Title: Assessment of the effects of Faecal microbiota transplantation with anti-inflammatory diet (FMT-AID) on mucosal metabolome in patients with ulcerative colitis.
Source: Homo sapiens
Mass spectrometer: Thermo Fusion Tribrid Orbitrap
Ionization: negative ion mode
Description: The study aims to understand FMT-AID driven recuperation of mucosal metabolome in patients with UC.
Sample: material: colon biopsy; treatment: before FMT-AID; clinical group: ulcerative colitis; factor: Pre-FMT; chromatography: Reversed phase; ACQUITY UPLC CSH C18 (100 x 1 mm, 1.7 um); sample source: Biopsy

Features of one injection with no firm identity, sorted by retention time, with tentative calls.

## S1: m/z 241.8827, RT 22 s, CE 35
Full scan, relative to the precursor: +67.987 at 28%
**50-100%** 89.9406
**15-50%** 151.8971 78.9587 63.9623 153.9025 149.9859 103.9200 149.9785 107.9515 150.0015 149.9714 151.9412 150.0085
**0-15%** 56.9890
Likely inorganic or metal-containing ion. (p = 0.80)

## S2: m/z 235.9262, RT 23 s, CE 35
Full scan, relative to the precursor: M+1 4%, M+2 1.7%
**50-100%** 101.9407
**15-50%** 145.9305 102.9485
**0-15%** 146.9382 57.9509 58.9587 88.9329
Likely inorganic or metal-containing ion. (p = 0.80)

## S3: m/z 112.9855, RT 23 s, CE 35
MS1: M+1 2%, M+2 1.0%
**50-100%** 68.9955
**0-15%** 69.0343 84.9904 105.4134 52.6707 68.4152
[M-H]- of C2HF3O2, probably Trifluoroacetic acid, O=C(O)C(F)(F)F. Likely class: Carboxylic acids and derivatives. (p = 0.81).
Structure candidates for C2HF3O2 [M-H]-, most likely first: Trifluoroacetic acid, O=C(O)C(F)(F)F (0.81); something else (0.19)
Assigned peaks: 68.9955: CF3- (CO2 lost); 84.9904: CF3O- (CO lost)
